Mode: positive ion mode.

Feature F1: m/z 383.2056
strong (>30%): 135.080 [C9H11O+] 161.060 [C10H9O2+] 163.075 [C10H11O2+] 181.049 [C9H9O4+] 207.066 [C11H11O4+] 235.060
medium (5-30%): 55.055 [C4H7+] 57.071 [C4H9+] 95.085 [C7H11+] 105.070 [C8H9+] 107.085 [C8H11+] 109.065 [C7H9O+] 121.101 [C9H13+] 133.065 [C9H9O+] 153.055 [C8H9O3+] 179.070 [C10H11O3+] 181.086 [C10H13O3+] 209.081 [C11H13O4+] 224.993 253.070 [C12H13O6+] 359.885
weak (<5%): 61.996 75.987
ID: Best ion formula, uncertain: C20H31O7+. This ion alone may not settle the call. Retention time: 327 s.

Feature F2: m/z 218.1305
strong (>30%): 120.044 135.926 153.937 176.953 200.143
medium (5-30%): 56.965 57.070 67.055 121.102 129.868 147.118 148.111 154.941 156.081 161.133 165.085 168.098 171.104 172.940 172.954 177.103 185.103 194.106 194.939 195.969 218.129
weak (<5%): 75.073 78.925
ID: Small ions: 161.133 C12H17+, 156.081 C11H10N+, 121.102 C9H13+, 67.055 C5H7+, 57.070 C4H9+. Retention time: 328 s.

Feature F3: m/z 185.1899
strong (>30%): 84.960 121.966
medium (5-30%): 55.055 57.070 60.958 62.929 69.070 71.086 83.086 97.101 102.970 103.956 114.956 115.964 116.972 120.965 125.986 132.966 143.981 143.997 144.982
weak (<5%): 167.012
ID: Best ion formula, uncertain: C12H25O+. Some main peaks are unassigned, so the spectrum may be mixed. Retention time: 328 s.

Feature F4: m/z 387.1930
strong (>30%): 175.015 331.130 [C17H19N2O5+]
medium (5-30%): 57.070 [C4H9+] 71.049 [C4H7O+] 83.049 [C5H7O+] 101.060 [C5H9O2+] 231.078 275.067 [C13H11N2O5+] 332.134 387.192 [precursor]
weak (<5%): 227.047
ID: Best ion formula, uncertain: C21H27N2O5+. Retention time: 329 s.

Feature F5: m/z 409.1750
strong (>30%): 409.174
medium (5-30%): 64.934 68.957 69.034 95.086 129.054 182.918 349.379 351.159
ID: Best ion formula, uncertain: C21H26N2NaO5+. This ion alone may not settle the call. Retention time: 330 s.

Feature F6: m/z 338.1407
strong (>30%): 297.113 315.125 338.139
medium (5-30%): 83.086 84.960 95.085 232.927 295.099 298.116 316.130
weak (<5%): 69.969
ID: Small ions: 95.085 C7H11+, 83.086 C6H11+. Retention time: 332 s.

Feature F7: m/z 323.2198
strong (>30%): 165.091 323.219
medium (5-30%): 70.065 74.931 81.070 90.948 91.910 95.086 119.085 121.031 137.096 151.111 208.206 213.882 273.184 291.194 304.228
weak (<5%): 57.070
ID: Neutral losses: CH4O to 291.194. Small ions: 137.096 C9H13O+, 119.085 C9H11+, 95.086 C7H11+, 81.070 C6H9+, 70.065 C4H8N+, 57.070 C4H9+. Commonly read as 70.065 (proline immonium), though other structures fit. Retention time: 333 s.

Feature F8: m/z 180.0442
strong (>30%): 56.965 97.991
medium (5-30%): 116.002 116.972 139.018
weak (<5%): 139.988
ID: Reads as calcium adduct ion (CaC6H10N3O+). Retention time: 333 s.

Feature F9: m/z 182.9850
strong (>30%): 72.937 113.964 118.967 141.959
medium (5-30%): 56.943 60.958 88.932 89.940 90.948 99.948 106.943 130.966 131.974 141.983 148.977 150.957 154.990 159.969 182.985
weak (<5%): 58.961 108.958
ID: Likely inorganic or metal-containing ion. Retention time: 335 s.

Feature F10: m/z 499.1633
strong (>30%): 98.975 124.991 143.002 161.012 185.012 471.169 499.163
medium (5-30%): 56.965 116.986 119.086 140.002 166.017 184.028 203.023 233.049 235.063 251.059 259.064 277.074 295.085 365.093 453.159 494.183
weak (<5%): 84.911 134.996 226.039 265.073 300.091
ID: Candidate ion formulas, none certain: C23H33O8P2+ 0.27. Neutral losses: CO to 471.169, CH2O2 to 453.159. Small ions: 119.086 C9H11+. Retention time: 335 s.

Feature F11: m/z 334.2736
strong (>30%): 334.274 [precursor]
medium (5-30%): 302.247 [C20H32NO+]
weak (<5%): 84.960 274.253 [C19H32N+] 303.250
ID: Ion C21H36NO2+, likely [M+H]+ of C21H35NO2; structure open. Retention time: 337 s.

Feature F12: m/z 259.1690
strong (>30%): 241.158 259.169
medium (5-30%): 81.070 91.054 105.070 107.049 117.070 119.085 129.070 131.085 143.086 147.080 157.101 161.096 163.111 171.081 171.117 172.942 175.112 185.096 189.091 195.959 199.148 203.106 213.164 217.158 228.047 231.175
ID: Neutral losses: H2O to 241.158, CO to 231.175, CH2O2 to 213.164, C2H4O2 to 199.148. Small ions: 171.117 C13H15+, 163.111 C11H15O+, 157.101 C12H13+, 143.086 C11H11+, 131.085 C10H11+, 129.070 C10H9+, 119.085 C9H11+, 117.070 C9H9+, 107.049 C7H7O+, 105.070 C8H9+, 91.054 C7H7+, 81.070 C6H9+. Commonly read as 91.054 (benzyl or tropylium), though other structures fit. Retention time: 337 s.

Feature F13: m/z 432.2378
strong (>30%): 119.086 [C9H11+] 135.081 [C9H11O+]
medium (5-30%): 179.990 207.251 311.189 [C20H25NO2+•] 349.109 350.111 380.862
ID: Best ion formula, uncertain: C24H34NO6+. Retention time: 337 s.

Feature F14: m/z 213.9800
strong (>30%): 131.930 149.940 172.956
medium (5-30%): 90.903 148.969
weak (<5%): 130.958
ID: Likely inorganic or metal-containing ion. Retention time: 337 s.

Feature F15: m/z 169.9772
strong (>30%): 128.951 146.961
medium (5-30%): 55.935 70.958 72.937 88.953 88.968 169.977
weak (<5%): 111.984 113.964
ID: Likely inorganic or metal-containing ion. Retention time: 337 s.

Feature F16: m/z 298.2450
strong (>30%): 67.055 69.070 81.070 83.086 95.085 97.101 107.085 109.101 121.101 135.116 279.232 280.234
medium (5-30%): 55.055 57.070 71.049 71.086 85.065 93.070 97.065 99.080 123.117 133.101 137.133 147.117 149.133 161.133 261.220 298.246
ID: Small ions: 97.101 C7H13+, 97.065 C6H9O+, 95.085 C7H11+, 93.070 C7H9+, 85.065 C5H9O+, 83.086 C6H11+, 81.070 C6H9+, 71.086 C5H11+, 71.049 C4H7O+, 69.070 C5H9+, 67.055 C5H7+, 57.070 C4H9+, 55.055 C4H7+. Retention time: 338 s.

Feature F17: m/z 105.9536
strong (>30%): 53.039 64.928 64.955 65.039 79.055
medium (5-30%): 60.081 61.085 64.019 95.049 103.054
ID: No confident match or formula. Retention time: 338 s.

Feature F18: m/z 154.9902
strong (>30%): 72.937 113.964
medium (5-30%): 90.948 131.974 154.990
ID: Likely inorganic or metal-containing ion. Retention time: 339 s.

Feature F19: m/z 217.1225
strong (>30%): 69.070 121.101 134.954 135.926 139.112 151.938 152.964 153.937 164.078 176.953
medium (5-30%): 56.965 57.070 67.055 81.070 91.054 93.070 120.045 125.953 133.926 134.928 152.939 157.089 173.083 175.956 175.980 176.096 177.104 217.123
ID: Small ions: 139.112 C9H15O+, 121.101 C9H13+, 93.070 C7H9+, 91.054 C7H7+, 81.070 C6H9+, 69.070 C5H9+, 67.055 C5H7+, 57.070 C4H9+. Retention time: 339 s.

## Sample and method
Species: Mus musculus
Acquired on: Q Exactive
Study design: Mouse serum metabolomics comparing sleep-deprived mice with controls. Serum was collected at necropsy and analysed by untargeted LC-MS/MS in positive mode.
Health: healthy
Extract: methanol-water (4:1)
Strain: C57BL/6N
Treatment: control (no sleep deprivation)
Method: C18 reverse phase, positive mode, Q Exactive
Material: serum
Dataset: ONR Primary - plasma
Keywords: sleep, GNPS, plasma, metabolomics
Accession: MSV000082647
